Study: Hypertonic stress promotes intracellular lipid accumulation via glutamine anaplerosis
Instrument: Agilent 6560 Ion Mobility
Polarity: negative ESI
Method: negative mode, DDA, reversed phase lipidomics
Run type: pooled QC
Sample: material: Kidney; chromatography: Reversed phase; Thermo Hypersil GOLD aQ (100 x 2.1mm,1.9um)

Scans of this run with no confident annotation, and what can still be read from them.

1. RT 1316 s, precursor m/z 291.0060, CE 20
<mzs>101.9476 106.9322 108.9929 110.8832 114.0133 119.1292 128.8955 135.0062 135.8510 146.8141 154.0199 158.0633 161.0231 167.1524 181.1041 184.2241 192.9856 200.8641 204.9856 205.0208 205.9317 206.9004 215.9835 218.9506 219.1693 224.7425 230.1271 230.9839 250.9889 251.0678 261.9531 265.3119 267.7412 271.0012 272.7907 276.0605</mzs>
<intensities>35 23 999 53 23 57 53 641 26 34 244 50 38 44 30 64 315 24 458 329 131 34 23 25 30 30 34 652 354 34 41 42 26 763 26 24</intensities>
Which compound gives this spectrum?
Best ion formula, uncertain: C10H6F3N2O3S-. (p = 0.61).
Fragment ions: m/z 135.0062 C5H2F3O-; m/z 192.9856 C5F3N2O3-; m/z 230.9839 C8H2F3N2OS-

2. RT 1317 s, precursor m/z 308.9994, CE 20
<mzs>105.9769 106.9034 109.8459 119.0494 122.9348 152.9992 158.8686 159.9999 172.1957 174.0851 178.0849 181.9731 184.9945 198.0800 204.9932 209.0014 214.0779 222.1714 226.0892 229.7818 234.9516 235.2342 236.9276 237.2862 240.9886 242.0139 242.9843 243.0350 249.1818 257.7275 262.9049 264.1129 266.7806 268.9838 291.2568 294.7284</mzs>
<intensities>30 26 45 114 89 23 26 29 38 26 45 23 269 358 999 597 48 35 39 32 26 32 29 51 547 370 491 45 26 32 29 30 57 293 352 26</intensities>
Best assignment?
Best ion formula, uncertain: C12H3F6O3-. Some main peaks are unassigned, so the spectrum may be mixed.

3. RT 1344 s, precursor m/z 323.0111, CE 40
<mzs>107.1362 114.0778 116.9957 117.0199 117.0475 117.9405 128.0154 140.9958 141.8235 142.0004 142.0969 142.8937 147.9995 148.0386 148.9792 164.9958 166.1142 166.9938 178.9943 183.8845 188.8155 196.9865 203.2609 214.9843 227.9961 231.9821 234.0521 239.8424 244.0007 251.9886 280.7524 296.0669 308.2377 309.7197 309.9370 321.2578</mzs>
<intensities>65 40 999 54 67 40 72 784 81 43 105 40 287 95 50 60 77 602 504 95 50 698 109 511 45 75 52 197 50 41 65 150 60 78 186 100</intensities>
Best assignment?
Ranked ion formulas (unconfirmed): C14H6F3N2O2S- (51% of fragment height).

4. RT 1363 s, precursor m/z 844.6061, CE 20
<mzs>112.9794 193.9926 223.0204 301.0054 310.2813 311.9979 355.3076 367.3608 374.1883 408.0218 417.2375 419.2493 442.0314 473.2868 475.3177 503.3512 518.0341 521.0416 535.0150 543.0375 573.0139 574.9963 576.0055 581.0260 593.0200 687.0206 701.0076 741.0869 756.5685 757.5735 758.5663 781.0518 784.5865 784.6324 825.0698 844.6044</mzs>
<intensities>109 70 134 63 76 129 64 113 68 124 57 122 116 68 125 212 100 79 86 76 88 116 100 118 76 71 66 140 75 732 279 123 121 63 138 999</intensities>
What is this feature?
Best ion formula, uncertain: C46H87NO10P-.

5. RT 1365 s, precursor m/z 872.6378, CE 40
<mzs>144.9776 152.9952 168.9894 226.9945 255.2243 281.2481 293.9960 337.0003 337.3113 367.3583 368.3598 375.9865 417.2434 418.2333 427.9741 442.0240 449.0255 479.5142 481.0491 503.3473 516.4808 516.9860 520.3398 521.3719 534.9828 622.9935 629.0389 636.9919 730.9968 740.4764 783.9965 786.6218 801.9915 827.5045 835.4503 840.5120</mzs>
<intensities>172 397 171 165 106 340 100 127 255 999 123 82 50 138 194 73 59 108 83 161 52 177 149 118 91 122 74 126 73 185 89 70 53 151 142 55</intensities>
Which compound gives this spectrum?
C48H91NO10P-; most likely C48H92NO10P as [M-H]-. No structure assigned. Class: Glycerophospholipids. (p = 0.90).
Fragment ions: m/z 144.9776 C4HO6-; m/z 152.9952 C3H6O5P-; m/z 168.9894 C3H6O6P-; m/z 281.2481 C18H33O2-; m/z 337.3113 C22H41O2-; m/z 367.3583 C24H47O2-; m/z 417.2434 C28H33O3-; m/z 503.3473 C27H52O6P-; m/z 520.3398 C26H51NO7P-; m/z 521.3719 C30H51NO6-•

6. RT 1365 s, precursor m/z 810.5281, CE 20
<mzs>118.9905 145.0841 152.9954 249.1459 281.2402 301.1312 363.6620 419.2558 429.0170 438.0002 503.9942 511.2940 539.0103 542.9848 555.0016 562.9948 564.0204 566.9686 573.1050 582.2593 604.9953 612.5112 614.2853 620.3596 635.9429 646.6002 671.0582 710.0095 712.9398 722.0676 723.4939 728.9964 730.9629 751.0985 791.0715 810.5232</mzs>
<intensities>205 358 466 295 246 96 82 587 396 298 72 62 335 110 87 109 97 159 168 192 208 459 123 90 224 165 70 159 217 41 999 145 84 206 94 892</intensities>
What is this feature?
Tentatively the lipid PS 38:4 (C44H78NO10P, [M-H]-).

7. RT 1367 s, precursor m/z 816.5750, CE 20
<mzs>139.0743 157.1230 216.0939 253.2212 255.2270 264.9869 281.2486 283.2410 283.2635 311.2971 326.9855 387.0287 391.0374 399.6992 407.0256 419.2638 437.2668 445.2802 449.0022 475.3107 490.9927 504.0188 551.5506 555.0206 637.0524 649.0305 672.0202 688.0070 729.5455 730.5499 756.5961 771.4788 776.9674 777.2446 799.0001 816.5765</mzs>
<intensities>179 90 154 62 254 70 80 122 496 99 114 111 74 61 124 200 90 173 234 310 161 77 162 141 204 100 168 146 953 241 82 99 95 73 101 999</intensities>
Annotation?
Composition C44H83NO10P-; not identified further.

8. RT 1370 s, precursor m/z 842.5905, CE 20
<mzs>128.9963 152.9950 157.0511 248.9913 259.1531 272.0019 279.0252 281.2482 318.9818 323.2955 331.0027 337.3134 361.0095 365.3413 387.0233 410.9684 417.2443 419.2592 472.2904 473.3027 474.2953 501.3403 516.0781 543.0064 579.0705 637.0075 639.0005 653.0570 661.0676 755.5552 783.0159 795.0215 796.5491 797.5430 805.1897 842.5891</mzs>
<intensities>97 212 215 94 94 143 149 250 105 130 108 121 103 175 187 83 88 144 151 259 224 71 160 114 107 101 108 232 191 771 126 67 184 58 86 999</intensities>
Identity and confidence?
Best ion formula, uncertain: C46H85NO10P-. (p = 0.62).
Fragment ions: m/z 128.9963 CH6O5P-; m/z 152.9950 C3H6O5P-; m/z 157.0511 C7H9O4-; m/z 281.2482 C18H33O2-; m/z 323.2955 C21H39O2-; m/z 365.3413 C24H45O2-; m/z 417.2443 C31H31N-•; m/z 419.2592 C28H35O3-; m/z 473.3027 C25H46O6P-; m/z 755.5552 C43H80O8P-; m/z 796.5491 C44H79NO9P-; m/z 842.5891 C46H85NO10P- (precursor)

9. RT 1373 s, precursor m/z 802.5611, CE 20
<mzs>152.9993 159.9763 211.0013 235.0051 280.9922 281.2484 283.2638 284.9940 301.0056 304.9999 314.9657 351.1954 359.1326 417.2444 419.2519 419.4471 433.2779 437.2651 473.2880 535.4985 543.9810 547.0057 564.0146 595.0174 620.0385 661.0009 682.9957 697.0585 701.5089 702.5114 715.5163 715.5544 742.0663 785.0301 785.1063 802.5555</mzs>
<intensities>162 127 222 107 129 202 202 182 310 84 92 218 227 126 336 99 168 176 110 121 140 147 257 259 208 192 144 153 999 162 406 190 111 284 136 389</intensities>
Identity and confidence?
C43H81NO10P-; most likely C43H82NO10P as [M-H]-. No structure assigned.

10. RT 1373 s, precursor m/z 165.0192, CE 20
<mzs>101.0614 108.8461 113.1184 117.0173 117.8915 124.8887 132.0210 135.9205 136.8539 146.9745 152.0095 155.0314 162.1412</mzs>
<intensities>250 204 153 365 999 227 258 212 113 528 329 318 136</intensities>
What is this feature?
Best ion formula, uncertain: C8H5O4-. Some main peaks are unassigned, so the spectrum may be mixed.

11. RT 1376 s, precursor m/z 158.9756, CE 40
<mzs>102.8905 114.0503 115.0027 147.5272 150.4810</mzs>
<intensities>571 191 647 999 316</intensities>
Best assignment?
Best ion formula, uncertain: C5H3O4S-. Some main peaks are unassigned, so the spectrum may be mixed.

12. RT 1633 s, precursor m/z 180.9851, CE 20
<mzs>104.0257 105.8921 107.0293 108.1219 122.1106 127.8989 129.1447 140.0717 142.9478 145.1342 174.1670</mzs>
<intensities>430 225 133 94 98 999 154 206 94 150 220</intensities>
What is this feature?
No confident match or formula. The spectrum may be mixed.

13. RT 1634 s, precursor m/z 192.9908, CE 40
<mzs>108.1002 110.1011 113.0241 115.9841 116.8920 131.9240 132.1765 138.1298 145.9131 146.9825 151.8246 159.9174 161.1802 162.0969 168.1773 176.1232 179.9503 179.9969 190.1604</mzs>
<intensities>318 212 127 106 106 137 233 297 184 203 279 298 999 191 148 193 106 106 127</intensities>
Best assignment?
Precursor loses HPO3 to 113.0241.

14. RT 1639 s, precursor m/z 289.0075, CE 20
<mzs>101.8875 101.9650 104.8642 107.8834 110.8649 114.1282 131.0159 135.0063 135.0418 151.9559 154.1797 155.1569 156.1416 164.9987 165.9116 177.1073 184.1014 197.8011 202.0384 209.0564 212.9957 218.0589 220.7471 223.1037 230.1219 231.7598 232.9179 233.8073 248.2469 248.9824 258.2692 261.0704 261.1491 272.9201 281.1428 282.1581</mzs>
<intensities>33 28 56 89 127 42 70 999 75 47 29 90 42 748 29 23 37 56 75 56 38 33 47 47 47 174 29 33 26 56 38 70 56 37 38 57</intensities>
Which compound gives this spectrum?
Best ion formula, uncertain: C15H7ClFO3-. Some main peaks are unassigned, so the spectrum may be mixed.

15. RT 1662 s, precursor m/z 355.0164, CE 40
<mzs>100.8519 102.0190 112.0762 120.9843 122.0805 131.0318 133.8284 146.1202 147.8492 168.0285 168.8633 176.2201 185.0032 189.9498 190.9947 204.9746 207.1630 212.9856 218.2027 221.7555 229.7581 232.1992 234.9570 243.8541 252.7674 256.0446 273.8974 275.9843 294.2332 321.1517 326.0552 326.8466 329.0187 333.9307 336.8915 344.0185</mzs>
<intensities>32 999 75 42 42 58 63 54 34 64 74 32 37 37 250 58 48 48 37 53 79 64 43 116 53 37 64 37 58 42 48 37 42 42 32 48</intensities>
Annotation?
No confident match or formula.

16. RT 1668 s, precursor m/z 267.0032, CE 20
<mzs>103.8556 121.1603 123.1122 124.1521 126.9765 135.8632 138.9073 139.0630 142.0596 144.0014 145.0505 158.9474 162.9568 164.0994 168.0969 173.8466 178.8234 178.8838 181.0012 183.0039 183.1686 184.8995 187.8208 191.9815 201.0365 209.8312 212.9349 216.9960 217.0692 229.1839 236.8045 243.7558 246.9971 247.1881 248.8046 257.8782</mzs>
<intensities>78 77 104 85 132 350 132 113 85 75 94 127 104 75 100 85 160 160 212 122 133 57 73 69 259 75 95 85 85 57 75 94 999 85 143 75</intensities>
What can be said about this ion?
Precursor loses HF to 246.9971. The spectrum may be mixed.
